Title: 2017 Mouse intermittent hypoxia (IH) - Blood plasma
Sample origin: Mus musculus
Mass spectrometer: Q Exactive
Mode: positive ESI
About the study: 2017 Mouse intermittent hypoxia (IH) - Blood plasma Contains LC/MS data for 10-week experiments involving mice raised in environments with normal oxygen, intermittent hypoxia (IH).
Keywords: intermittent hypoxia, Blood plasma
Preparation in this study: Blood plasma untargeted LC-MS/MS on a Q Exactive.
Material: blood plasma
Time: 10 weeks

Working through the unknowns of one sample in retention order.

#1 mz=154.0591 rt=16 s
154.0590: 3 <C4H9N3NaO2+ (precursor)>
137.0521: 4
136.0487: 100 <C4H7N3NaO+ (loss of H2O)>
122.0717: 3
110.0716: 20
100.0245: 3
Identity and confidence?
[M+Na]+ of C4H9N3O2, probably Creatine, CN(CC(=O)O)C(=N)N. Class: Carboxylic acids and derivatives. This ion alone may not settle the call. (p = 0.73)

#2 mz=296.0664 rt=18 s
296.0662: 25 <C8H20KNO6P+ (precursor)>
236.9927: 27 <C5H11KO6P+ (piece *CCOP(=O)([O-])OCC(O)CO)>
184.9803: 8
184.0950: 3
169.9861: 6
164.9303: 3
162.0503: 10
160.0346: 3
158.9966: 3
135.0033: 3
105.1106: 6
104.1072: 100 <C5H14NO+ choline>
86.0966: 16 <C5H12N+>
80.9481: 4
What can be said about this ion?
[M+K]+ of C8H20NO6P, probably Glycero-3-phosphocholine, C[N+](C)(C)CCOP(=O)([O-])OCC(O)CO. Class: Glycerophospholipids. (p = 0.83).
Structure candidates for C8H20NO6P [M+K]+, most likely first: Glycero-3-phosphocholine, C[N+](C)(C)CCOP(=O)([O-])OCC(O)CO 83% | something else 17%

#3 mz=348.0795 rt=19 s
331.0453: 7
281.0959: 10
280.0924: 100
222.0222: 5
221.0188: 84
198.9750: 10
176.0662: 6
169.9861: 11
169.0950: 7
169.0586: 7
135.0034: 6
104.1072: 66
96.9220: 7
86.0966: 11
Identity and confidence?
By mass alone: 104.1072 C5H14NO+, 86.0966 C5H12N+. Commonly read as 104.1072 (choline), though other structures fit.

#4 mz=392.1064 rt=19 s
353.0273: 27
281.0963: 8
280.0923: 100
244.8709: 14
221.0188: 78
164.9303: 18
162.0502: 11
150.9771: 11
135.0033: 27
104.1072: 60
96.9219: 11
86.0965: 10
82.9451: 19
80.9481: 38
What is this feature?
By mass alone: 104.1072 C5H14NO+, 86.0965 C5H12N+. Commonly read as 104.1072 (choline), though other structures fit.

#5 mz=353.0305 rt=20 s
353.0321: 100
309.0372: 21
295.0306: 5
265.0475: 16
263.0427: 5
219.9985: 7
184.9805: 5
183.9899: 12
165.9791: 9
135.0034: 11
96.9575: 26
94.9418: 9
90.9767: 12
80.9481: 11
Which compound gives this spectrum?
Reads as calcium adduct ion (CaC13H12N3O5Na+). (p = 0.70)

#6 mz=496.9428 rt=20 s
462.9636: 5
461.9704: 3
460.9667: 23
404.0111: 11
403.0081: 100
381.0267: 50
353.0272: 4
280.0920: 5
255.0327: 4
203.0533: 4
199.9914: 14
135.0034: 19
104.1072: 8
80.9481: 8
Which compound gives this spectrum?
Neutral losses: HCl to 460.9667. By mass alone: 104.1072 C5H14NO+.

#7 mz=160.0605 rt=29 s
132.0812: 25
132.0660: 100 <C5H10NO3+ (loss of CO)>
129.0663: 53
120.0811: 34
114.0553: 38 <C5H8NO2+ (loss of CH2O2)>
103.0391: 39 <C4H7O3+ (loss of C2H3NO)>
102.0551: 30 <C4H8NO2+ (loss of C2H2O2)>
100.0758: 41
88.0394: 28 <C3H6NO2+ (loss of C3H4O2)>
86.0602: 51 <C4H8NO+ (loss of C2H2O3)>
84.9599: 26
74.0603: 24 <C3H8NO+ (loss of C3H2O3)>
72.0811: 82 <C4H10N+ (loss of C2O4)>
60.0812: 30 <C3H10N+ (loss of C3O4)>
Identity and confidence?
Ion formula probably C6H10NO4+. (p = 0.65).
Structure candidates for C6H11NO5 [M+H-H2O]+, most likely first: N-(2-hydroxyethyl)iminodiacetic acid, O=C(O)CN(CCO)CC(=O)O 15% | something else 85%

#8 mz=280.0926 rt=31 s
280.0923: 39 <C8H20NNaO6P+ (precursor)>
222.0222: 7
221.0188: 100 <C5H11NaO6P+ (loss of C3H9N)>
150.0777: 11
150.0587: 10
133.0323: 6
132.0661: 6 <C5H10NO3+>
122.0716: 3
120.0811: 5 <C8H10N+>
105.1106: 5
104.1072: 78 <C5H14NO+>
104.0531: 7
86.0966: 16 <C5H12N+>
84.0446: 5 <C4H6NO+>
Which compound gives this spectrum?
[M+Na]+ of C8H20NO6P; probably Glycero-3-phosphocholine, C[N+](C)(C)CCOP(=O)([O-])OCC(O)CO or a near isomer. (p = 0.76).
Structure candidates for C8H20NO6P [M+Na]+, most likely first: Glycero-3-phosphocholine, C[N+](C)(C)CCOP(=O)([O-])OCC(O)CO 41% | beta-glycerylphosphocholine, C[N+](C)(C)CCOP(=O)([O-])OC(CO)CO 5% | something else 54%
